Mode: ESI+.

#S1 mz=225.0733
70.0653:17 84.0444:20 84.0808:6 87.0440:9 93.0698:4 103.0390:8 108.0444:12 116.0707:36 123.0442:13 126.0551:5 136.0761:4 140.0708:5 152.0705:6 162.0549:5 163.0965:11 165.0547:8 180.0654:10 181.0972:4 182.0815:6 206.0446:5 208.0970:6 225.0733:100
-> Small ions: 152.0705 C8H10NO2+, 116.0707 C5H10NO2+, 108.0444 C6H6NO+, 103.0390 C4H7O3+, 93.0698 C7H9+, 87.0440 C4H7O2+, 84.0444 C4H6NO+, 70.0653 C4H8N+. No confident formula. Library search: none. Observed at 40 s.

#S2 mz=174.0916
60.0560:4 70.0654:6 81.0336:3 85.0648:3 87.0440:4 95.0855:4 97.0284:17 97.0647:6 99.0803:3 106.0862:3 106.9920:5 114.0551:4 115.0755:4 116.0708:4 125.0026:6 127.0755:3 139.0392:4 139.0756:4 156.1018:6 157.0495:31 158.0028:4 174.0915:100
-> Best ion formula, uncertain: C11H12NO+. This scan alone may not settle the call. Observed at 39 s.

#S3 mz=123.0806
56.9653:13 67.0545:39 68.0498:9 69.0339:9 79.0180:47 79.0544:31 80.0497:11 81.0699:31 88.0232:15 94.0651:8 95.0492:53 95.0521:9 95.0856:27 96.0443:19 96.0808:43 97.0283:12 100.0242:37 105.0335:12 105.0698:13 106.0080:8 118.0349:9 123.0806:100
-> Likely formula C8H10O ([M+H]+, ion C8H11O+). Observed at 42 s.

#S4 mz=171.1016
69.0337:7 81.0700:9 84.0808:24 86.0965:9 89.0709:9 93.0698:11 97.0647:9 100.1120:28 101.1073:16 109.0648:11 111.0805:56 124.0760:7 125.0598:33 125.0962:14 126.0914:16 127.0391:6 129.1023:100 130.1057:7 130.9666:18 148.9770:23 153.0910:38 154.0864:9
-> Mass differences fit H2O to 153.0910, CH2O2 to 125.0962, C2H6O to 125.0598, C2H4O2 to 111.0805. Small ions: 153.0910 C9H13O2+, 129.1023 C6H13N2O+, 127.0391 C6H7O3+, 126.0914 C7H12NO+, 125.0962 C8H13O+, 125.0598 C7H9O2+, 124.0760 C7H10NO+, 111.0805 C7H11O+, 109.0648 C7H9O+, 101.1073 C5H13N2+, 97.0647 C6H9O+, 93.0698 C7H9+, 81.0700 C6H9+, 69.0337 C4H5O+. No confident formula. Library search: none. Observed at 39 s.

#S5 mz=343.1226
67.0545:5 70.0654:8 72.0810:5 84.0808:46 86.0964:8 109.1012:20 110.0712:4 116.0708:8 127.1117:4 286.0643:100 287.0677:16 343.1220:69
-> Likely formula C17H18N4O2S ([M+H]+, ion C17H19N4O2S+). Observed at 40 s.
Possible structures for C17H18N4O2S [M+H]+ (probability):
CN1CCN(C2=Nc3ccccc3Nc3sc(C(=O)O)cc32)CC1, p=0.43
not listed, p=0.57
Fragment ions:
67.0545 C5H7+
70.0654 C4H8N+
72.0810 C4H10N+
84.0808 C5H10N+
86.0964 C5H12N+
109.1012 C8H13+
110.0712 C5H8N3+
116.0708 C5H10NO2+
286.0643 C14H12N3O2S+
343.1220 precursor

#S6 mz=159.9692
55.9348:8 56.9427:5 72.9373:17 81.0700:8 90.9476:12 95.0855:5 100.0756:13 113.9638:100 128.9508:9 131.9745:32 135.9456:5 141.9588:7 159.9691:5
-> Reads as inorganic or metal-containing ion. Observed at 38 s.

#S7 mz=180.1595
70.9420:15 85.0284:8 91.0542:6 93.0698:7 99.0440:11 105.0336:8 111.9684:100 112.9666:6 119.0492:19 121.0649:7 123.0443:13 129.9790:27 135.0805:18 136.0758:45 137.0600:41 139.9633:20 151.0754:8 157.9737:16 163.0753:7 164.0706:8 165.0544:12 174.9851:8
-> Reads as inorganic or metal-containing ion. This scan alone may not settle the call. Observed at 40 s.

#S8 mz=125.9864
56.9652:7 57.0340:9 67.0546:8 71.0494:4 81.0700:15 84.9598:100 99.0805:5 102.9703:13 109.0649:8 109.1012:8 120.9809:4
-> Likely calcium adduct ion: CaC3H4NO2+. Observed at 43 s.

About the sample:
Organism or sample type: Homo sapiens
MS platform: Q Exactive
Preparation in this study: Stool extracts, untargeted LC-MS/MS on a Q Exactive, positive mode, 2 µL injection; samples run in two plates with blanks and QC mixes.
Material: stool
Clinical group: schizophrenia
Method: positive mode, Q Exactive
Dataset: Schizophrenia and aging study
